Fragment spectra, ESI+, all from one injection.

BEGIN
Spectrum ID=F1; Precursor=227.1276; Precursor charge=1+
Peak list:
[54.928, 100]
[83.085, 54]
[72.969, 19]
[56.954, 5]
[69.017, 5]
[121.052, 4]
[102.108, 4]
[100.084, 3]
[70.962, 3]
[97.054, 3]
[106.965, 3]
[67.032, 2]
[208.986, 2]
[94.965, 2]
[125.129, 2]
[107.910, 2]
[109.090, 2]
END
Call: Ion formula C12H19O4+; adduct and structure open. A better scan would help confirm this. Some main peaks are unassigned, so the spectrum may be mixed. RT 52.7 min.

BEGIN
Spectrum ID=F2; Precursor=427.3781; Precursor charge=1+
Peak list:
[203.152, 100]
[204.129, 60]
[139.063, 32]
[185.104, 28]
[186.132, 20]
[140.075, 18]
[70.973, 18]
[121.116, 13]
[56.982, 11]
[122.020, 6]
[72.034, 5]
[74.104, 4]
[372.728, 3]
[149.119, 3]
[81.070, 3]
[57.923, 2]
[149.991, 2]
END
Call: Ion formula C26H51O4+; adduct and structure open. A better scan would help confirm this. Some main peaks are unassigned, so the spectrum may be mixed. RT 52.7 min.

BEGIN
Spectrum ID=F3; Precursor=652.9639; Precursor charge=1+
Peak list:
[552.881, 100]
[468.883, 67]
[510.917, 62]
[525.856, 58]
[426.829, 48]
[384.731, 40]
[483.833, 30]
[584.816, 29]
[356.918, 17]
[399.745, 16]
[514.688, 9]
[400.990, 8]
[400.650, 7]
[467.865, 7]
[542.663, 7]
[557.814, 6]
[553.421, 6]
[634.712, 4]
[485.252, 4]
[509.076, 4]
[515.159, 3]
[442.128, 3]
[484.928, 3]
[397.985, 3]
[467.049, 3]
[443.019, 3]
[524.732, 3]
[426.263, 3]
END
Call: Likely inorganic or metal-containing ion. RT 52.7 min.

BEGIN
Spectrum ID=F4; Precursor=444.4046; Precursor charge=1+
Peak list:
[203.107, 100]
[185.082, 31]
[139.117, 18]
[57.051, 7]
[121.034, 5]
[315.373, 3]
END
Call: Ion formula C26H54NO4+; adduct and structure open. A better scan would help confirm this. RT 52.7 min.

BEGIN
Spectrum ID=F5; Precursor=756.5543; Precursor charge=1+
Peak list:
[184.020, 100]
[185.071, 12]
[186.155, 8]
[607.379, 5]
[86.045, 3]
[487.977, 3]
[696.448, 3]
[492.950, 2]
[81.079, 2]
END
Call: Ion formula probably C42H79NO8P+. RT 52.7 min.

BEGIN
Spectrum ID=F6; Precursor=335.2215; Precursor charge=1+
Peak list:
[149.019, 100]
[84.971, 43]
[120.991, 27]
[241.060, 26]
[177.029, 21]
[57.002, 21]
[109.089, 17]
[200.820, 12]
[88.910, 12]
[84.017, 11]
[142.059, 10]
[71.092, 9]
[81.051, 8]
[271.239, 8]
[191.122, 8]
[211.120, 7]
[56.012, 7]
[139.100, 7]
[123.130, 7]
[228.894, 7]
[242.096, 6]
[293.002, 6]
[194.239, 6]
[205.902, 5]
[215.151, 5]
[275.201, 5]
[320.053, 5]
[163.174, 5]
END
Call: Ion formula probably C20H31O4+. RT 52.7 min.

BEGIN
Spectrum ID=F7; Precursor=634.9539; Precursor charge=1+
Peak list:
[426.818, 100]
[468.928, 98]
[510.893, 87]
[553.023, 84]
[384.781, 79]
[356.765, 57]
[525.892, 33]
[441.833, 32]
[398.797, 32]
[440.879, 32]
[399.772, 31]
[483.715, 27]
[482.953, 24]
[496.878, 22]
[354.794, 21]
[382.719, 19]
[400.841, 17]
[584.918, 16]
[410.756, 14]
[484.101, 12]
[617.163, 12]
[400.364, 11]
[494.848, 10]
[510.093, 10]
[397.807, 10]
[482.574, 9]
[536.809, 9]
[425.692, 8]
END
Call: Likely inorganic or metal-containing ion. RT 52.7 min.

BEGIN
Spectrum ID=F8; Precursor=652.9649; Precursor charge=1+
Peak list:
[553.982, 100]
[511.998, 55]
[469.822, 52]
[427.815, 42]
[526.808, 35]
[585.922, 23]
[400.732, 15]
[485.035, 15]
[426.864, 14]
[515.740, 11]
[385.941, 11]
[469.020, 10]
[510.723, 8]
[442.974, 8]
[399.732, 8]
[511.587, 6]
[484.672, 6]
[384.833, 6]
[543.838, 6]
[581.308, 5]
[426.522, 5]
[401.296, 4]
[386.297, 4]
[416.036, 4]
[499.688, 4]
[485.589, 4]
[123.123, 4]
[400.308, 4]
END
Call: Likely inorganic or metal-containing ion. RT 52.7 min.

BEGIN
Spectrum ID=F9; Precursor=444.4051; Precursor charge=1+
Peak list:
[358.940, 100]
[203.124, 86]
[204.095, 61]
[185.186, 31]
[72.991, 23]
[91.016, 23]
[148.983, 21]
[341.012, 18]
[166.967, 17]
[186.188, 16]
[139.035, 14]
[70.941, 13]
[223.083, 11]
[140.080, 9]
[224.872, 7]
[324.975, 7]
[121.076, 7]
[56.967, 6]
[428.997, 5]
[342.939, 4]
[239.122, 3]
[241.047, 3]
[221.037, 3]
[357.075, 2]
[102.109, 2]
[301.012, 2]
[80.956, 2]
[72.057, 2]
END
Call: Ion formula probably C26H54NO4+. Some main peaks are unassigned, so the spectrum may be mixed. RT 52.7 min.

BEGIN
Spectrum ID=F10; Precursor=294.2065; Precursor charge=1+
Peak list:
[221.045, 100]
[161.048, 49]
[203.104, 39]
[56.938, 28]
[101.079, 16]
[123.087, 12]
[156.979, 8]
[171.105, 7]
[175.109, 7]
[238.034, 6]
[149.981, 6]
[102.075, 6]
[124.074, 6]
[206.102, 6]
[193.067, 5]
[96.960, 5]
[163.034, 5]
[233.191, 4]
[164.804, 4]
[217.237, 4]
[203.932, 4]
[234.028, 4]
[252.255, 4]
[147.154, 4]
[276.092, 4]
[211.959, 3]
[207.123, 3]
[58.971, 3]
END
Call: Ion formula probably C17H28NO3+. Some main peaks are unassigned, so the spectrum may be mixed. RT 52.7 min.

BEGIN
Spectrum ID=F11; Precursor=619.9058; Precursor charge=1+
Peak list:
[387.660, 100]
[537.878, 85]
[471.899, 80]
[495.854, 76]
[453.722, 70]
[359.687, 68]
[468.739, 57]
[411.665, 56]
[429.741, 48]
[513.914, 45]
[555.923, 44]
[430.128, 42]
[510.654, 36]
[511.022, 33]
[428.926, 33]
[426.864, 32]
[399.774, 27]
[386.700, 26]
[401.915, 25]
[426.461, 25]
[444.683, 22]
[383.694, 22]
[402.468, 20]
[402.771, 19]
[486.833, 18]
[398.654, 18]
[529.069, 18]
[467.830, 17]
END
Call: Likely inorganic or metal-containing ion. RT 52.7 min.

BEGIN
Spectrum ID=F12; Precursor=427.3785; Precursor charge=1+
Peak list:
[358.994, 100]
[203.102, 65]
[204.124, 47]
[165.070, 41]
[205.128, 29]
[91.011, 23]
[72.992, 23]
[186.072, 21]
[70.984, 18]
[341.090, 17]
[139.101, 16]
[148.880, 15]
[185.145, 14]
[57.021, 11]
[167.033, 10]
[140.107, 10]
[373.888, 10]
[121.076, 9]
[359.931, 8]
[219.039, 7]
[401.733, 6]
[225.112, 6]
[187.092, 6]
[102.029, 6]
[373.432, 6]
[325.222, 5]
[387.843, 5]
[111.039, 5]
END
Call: Ion formula C26H51O4+; adduct and structure open. A better scan would help confirm this. Some main peaks are unassigned, so the spectrum may be mixed. RT 52.7 min.

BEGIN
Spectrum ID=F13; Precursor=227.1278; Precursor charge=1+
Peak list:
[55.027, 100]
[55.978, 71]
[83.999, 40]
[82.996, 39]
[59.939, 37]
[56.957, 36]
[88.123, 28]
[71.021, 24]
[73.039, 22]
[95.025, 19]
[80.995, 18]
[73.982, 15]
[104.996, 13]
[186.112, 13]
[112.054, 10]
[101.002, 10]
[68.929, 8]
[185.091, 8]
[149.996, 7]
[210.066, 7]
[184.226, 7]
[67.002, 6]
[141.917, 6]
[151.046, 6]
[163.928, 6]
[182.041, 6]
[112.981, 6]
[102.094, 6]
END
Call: Ion formula C12H19O4+; adduct and structure open. A better scan would help confirm this. Some main peaks are unassigned, so the spectrum may be mixed. RT 52.7 min.

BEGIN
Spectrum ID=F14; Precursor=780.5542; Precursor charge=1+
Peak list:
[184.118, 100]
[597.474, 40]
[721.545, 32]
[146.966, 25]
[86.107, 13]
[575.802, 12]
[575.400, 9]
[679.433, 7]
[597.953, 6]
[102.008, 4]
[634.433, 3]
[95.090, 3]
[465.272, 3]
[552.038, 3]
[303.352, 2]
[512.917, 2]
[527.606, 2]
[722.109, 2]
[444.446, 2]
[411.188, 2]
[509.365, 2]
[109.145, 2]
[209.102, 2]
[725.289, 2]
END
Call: Ion formula probably C44H79NO8P+. A better scan would help confirm this. Some main peaks are unassigned, so the spectrum may be mixed. RT 52.7 min.

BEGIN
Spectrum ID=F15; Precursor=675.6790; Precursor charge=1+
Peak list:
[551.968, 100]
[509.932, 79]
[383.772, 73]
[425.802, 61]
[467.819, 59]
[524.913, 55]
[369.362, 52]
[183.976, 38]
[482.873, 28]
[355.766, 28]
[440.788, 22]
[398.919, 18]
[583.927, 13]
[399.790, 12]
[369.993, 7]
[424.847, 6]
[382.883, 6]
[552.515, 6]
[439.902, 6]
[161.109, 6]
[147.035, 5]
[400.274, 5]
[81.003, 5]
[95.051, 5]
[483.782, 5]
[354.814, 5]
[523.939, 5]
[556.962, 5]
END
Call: Likely inorganic or metal-containing ion. RT 52.7 min.

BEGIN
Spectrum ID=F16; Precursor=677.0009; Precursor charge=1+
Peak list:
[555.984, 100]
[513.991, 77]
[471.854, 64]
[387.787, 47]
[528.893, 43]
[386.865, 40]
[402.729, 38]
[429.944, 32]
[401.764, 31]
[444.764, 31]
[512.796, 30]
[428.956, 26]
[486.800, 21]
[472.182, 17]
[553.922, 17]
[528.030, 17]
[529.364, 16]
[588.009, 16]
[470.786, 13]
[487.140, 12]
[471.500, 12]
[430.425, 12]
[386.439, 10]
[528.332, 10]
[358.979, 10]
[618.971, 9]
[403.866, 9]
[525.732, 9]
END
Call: Likely inorganic or metal-containing ion. RT 52.7 min.

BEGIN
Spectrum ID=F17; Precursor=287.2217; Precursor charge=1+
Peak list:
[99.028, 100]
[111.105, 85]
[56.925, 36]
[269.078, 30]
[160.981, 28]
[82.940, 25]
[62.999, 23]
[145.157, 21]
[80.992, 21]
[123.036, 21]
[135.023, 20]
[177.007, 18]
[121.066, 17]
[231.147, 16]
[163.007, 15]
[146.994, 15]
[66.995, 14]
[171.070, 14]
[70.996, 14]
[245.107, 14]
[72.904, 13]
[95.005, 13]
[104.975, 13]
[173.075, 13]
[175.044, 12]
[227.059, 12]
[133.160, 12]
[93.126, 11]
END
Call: Ion formula probably C16H31O4+. Some main peaks are unassigned, so the spectrum may be mixed. RT 52.7 min.

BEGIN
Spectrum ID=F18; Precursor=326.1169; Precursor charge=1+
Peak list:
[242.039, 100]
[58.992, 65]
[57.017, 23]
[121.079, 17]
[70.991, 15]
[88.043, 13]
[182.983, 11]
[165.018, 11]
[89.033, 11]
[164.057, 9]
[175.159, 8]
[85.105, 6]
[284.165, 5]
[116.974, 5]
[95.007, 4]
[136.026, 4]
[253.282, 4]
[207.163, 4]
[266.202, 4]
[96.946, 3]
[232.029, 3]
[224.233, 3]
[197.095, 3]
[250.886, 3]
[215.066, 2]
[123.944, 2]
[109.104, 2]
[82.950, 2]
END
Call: Ion formula probably C14H20N3O4S+. RT 52.7 min.

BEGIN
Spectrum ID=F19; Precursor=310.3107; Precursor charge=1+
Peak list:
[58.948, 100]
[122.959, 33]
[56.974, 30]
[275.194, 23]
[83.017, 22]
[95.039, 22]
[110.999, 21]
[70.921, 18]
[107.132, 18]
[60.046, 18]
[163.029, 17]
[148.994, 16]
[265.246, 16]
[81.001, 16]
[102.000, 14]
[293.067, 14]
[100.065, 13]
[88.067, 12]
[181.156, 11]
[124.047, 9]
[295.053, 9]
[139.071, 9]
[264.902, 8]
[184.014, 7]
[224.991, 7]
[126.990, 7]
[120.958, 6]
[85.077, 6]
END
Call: Ion formula probably C20H40NO+. Some main peaks are unassigned, so the spectrum may be mixed. RT 52.7 min.

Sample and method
Organism: Homo sapiens
Instrument: Orbitrap Eclipse
Study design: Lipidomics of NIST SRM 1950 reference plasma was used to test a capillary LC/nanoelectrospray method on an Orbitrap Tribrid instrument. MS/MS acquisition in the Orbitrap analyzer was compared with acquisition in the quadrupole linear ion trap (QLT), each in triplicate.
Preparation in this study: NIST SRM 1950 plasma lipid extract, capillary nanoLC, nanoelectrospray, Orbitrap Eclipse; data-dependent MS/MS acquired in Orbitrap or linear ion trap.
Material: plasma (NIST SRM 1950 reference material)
Method: MS/MS in quadrupole linear ion trap
Study: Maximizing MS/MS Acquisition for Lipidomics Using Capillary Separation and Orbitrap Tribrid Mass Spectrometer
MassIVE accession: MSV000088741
